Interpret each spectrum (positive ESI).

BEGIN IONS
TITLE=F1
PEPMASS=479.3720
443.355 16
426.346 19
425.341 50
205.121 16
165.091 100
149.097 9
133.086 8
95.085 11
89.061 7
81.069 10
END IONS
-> Ion C29H51O5+, likely [M+H]+ of C29H50O5; structure open. A better scan would help confirm this. (p = 0.73). It comes off at 4.3 min.
Fragment ions: m/z 425.341 C29H45O2+ (3 H2O lost) | m/z 205.121 C13H17O2+ | m/z 165.091 C10H13O2+ | m/z 95.085 C7H11+ | m/z 81.069 C6H9+
Ranked candidates for C29H50O5 [M+H]+: Cc1c(C)c2c(c(C)c1O)CCC(C)(CCCC(C)CCCC(C)(O)CCC(O)C(C)(C)O)O2: 0.24 | Cc1c(C)c2c(c(C)c1O)CCC(C)(CCCC(CO)CCCC(CO)CCCC(C)CO)O2: 0.05 | CCC(O)C(O)CCC(C)(O)CCCC(C)CCCC1(C)CCc2c(C)c(O)c(C)c(C)c2O1: 0.03 | other: 0.68

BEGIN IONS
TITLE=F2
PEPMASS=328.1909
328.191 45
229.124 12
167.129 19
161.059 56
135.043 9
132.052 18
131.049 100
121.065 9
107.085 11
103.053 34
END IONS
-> Ion formula C20H26NO3+; adduct and structure open. A better scan would help confirm this. (p = 0.91). It comes off at 4.4 min.
Fragment ions: m/z 328.191 precursor | m/z 161.059 C10H9O2+ (C10H17NO lost) | m/z 131.049 C9H7O+ (C11H19NO2 lost) | m/z 121.065 C8H9O+ | m/z 107.085 C8H11+

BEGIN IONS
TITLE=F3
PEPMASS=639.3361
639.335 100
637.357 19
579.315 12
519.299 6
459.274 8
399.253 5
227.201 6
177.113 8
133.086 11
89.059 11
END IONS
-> Neutral losses: C2H4O2 to 579.315, C6H12O6 to 459.274. By mass alone: 133.086 C6H13O3+, 89.059 C4H9O2+. It comes off at 4.4 min.

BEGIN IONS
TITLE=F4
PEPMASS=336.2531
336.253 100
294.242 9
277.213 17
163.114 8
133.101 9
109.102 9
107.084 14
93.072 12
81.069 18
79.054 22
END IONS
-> Ion formula C20H34NO3+; adduct and structure open. It comes off at 4.5 min.

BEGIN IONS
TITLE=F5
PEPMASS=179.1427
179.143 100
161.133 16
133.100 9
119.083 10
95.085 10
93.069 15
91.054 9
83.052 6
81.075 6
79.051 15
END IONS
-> Ion formula C12H19O+; adduct and structure open. May be an in-source fragment. It comes off at 4.6 min.

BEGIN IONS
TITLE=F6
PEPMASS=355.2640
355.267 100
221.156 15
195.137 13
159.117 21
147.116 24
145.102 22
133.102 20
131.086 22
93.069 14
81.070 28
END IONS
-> By mass alone: 147.116 C11H15+, 131.086 C10H11+, 93.069 C7H9+, 81.070 C6H9+. It comes off at 4.8 min.

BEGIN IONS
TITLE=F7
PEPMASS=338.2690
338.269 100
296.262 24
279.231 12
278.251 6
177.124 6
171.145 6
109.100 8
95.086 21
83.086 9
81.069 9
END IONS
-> Ion formula C20H36NO3+; adduct and structure open. It comes off at 4.9 min.

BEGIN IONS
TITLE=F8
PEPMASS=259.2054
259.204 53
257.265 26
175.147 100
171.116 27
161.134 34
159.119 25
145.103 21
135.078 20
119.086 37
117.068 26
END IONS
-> Ion formula C18H27O+; adduct and structure open. A better scan would help confirm this. It comes off at 5.8 min.

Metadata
Source: Homo sapiens
Instrument: maXis
Sample metadata: method: RP C18 LC-MS/MS positive, maXis qTOF; material: feces (swab extract); extract: 90% ethanol
Title: AMG 500 antibiotics 09222016
